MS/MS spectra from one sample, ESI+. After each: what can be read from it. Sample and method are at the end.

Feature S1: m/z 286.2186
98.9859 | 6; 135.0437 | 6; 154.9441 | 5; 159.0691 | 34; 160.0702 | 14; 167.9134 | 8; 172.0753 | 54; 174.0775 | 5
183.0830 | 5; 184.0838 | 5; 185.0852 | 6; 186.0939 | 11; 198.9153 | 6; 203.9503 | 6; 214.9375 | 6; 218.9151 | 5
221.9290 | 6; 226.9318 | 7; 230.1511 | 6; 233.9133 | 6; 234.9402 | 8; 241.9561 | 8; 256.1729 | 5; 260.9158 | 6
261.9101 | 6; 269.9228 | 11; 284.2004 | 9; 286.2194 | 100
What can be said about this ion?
Ion formula probably C19H28NO+. Retention 366 s.

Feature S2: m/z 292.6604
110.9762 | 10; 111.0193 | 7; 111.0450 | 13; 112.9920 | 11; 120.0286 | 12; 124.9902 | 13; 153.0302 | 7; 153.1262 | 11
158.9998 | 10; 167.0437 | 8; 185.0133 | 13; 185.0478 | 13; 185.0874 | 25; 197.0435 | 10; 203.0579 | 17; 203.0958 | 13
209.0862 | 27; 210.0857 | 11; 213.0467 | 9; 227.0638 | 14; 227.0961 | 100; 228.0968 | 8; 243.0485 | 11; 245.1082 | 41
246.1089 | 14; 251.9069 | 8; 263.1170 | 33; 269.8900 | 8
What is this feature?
Unassigned. Retention 406 s.

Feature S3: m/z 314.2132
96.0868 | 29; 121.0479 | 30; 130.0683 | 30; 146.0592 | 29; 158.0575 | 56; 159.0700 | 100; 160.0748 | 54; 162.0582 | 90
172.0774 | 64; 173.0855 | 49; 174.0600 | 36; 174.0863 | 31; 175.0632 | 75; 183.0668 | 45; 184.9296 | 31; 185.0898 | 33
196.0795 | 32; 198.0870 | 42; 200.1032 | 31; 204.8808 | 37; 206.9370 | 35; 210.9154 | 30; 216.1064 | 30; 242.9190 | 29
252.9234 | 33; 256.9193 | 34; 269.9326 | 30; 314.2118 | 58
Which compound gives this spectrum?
Ion formula probably C20H28NO2+. Some main peaks are unassigned, so the spectrum may be mixed. Retention 368 s.

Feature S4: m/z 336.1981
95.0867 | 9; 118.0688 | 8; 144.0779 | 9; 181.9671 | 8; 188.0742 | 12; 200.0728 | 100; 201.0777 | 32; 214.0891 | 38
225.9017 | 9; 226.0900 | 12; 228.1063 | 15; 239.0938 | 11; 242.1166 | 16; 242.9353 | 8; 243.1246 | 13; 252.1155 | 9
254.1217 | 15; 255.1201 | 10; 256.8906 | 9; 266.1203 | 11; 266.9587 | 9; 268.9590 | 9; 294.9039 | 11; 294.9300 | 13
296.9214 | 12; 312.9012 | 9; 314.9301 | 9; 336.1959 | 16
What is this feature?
Ion formula C22H26NO2+; adduct and structure open. This scan alone may not settle the call. Some main peaks are unassigned, so the spectrum may be mixed. Retention 371 s.

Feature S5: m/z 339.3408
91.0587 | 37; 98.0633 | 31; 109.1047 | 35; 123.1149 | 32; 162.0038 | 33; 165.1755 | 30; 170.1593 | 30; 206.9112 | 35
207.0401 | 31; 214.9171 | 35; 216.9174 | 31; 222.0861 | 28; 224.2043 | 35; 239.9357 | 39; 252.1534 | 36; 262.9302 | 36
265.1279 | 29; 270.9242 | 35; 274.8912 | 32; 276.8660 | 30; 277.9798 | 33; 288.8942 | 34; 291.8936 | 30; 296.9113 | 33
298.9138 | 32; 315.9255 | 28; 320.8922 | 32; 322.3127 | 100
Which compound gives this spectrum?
Neutral losses: NH3 to 322.3127. Retention 359 s.

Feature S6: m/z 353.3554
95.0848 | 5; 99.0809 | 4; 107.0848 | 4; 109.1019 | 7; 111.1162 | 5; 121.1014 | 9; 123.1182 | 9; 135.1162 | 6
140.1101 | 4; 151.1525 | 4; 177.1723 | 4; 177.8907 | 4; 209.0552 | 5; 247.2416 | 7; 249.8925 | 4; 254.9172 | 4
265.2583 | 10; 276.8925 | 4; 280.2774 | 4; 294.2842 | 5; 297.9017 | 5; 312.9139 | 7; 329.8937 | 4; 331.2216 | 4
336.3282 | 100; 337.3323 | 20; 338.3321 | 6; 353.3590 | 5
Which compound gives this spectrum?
Probably FA 18:1 amide of putrescine, C22H44N2O, as [M+H]+. Confidence 0.74. Retention 373 s.
Peaks: 109.1019: C8H13+; 121.1014: C9H13+; 123.1182: C9H15+; 336.3282: C22H42NO+ (loss of NH3)

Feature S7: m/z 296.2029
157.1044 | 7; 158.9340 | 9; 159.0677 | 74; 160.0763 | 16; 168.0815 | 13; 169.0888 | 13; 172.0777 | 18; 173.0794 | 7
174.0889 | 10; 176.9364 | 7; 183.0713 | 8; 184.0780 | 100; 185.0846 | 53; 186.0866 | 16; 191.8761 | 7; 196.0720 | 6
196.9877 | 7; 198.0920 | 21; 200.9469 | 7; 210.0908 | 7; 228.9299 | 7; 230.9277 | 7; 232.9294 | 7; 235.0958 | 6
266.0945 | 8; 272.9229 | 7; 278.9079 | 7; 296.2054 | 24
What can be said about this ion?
Ion formula C20H26NO+; adduct and structure open. This scan alone may not settle the call. Confidence 0.92. Retention 360 s.
Peaks: 159.0677: C10H9NO+•; 160.0763: C10H10NO+ (loss of C10H16); 168.0815: C12H10N+ (loss of C8H16O); 169.0888: C12H11N+•; 185.0846: C12H11NO+•; 198.0920: C13H12NO+ (loss of C7H14); 296.2054: C20H26NO+ (precursor)

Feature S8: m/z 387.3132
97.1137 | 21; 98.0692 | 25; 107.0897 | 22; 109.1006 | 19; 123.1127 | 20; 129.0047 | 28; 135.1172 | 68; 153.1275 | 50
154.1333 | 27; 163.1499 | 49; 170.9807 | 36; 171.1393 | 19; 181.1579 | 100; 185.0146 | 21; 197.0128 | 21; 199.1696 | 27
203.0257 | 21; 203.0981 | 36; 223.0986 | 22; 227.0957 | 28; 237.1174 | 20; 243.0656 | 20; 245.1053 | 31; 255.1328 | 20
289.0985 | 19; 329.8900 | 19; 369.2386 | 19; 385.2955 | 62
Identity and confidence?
Ion formula probably C22H43O5+. Some main peaks are unassigned, so the spectrum may be mixed. Retention 413 s.

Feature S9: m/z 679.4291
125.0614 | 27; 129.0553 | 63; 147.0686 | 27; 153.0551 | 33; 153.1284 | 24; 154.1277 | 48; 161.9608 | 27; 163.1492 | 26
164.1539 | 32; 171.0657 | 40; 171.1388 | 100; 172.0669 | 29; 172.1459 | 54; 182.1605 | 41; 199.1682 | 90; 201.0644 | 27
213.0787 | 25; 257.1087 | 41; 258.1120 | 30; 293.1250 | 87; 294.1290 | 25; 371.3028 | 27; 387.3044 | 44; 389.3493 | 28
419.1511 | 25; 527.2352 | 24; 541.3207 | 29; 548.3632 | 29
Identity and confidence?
No annotation. Retention 415 s.

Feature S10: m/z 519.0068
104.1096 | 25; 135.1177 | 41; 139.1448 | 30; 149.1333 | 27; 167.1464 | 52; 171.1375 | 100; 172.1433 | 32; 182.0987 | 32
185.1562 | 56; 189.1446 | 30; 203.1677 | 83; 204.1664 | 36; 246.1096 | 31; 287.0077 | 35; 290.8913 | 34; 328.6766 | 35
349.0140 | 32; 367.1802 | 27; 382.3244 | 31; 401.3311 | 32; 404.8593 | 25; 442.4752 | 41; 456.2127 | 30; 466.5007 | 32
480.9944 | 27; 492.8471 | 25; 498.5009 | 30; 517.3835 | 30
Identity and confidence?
Not annotated. Retention 424 s.

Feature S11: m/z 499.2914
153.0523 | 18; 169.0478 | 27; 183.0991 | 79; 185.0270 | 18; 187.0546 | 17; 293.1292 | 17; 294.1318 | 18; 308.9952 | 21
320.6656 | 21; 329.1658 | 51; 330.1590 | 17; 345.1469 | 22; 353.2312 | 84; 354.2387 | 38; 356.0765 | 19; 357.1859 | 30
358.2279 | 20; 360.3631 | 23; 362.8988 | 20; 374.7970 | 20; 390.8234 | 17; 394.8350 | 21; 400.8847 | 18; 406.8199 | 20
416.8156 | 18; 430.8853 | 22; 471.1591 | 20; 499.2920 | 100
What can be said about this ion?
Ion formula probably C24H44NaO9+. Some main peaks are unassigned, so the spectrum may be mixed. Retention 369 s.

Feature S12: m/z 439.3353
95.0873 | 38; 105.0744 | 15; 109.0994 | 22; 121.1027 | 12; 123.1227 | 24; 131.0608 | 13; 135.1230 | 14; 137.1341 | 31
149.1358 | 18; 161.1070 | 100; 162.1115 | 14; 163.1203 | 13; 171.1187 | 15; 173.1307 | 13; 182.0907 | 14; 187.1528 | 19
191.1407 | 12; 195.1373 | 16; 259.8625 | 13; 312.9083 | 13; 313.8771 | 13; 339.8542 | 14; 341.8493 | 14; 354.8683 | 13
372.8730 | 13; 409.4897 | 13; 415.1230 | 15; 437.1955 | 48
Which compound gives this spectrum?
Unassigned. Retention 362 s.

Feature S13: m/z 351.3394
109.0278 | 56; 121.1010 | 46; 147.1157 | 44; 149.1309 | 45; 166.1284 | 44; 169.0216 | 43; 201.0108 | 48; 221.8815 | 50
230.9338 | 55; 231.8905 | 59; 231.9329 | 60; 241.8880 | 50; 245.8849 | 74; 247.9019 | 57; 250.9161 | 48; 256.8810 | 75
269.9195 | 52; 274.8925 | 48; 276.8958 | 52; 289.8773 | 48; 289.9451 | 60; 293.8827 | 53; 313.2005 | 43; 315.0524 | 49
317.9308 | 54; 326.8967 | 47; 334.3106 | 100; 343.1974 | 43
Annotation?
Ion formula probably C22H43N2O+. Some main peaks are unassigned, so the spectrum may be mixed. Retention 356 s.

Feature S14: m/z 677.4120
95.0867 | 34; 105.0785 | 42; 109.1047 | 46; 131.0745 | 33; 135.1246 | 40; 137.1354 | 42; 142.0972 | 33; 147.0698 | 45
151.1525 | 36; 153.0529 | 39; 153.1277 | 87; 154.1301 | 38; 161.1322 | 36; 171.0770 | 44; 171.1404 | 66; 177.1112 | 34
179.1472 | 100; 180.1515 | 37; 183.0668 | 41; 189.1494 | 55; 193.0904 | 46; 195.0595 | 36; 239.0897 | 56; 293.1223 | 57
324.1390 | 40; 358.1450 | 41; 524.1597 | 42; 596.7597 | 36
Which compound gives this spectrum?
Unassigned. Retention 400 s.

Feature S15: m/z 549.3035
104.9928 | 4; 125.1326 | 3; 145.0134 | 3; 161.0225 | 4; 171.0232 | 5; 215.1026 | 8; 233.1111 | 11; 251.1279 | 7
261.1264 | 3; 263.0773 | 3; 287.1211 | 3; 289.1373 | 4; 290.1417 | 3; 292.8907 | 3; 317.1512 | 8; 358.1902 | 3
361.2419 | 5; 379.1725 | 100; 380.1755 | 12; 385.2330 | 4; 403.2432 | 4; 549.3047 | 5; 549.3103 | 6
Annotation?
Ion formula probably C24H48NNaO9P+. What was isolated is the M+1 isotope of that ion. Retention 404 s.

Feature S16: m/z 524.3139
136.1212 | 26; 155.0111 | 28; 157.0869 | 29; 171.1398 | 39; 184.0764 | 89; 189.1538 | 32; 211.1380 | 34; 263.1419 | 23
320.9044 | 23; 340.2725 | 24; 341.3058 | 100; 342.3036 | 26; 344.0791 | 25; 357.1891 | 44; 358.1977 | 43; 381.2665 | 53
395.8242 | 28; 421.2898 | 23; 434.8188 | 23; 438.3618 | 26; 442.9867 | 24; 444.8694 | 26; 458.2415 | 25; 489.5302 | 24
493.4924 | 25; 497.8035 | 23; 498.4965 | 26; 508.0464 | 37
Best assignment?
No confident match or formula. Retention 407 s.

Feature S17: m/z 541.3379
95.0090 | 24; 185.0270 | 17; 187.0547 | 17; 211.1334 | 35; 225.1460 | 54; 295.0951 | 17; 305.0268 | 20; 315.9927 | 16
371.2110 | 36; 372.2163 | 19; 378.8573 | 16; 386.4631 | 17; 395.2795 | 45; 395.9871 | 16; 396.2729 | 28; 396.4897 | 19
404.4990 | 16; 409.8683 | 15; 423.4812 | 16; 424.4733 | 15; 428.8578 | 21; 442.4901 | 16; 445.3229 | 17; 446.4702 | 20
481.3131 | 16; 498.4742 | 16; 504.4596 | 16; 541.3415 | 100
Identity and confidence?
Neutral losses: C2H4O2 to 481.3131, C6H10O4 to 395.2795. Retention 420 s.

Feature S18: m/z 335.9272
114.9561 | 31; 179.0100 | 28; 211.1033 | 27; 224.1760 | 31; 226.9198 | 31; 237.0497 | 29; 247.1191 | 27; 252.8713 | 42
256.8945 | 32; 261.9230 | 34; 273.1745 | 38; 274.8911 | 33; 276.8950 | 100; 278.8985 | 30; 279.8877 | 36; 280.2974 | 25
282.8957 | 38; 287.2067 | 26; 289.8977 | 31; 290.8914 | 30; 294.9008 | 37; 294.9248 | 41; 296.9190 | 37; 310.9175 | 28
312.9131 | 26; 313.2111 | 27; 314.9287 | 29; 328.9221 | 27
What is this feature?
Reads as inorganic or metal-containing ion. Confidence 0.65. Retention 357 s.

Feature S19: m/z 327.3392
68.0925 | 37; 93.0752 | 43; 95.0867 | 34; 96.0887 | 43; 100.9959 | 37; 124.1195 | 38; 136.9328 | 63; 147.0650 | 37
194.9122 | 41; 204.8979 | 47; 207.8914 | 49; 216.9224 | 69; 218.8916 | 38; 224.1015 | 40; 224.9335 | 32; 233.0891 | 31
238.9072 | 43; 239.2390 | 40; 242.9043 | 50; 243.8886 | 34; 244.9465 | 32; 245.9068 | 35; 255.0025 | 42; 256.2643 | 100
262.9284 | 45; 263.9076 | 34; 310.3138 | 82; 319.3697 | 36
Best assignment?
Ion formula probably C20H43N2O+. Some main peaks are unassigned, so the spectrum may be mixed. Retention 366 s.

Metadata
Sample origin: Homo sapiens
Acquired on: maXis
Preparation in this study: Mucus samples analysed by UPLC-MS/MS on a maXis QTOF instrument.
Run details: material: sinus mucus
Title: CF sinusitis samples
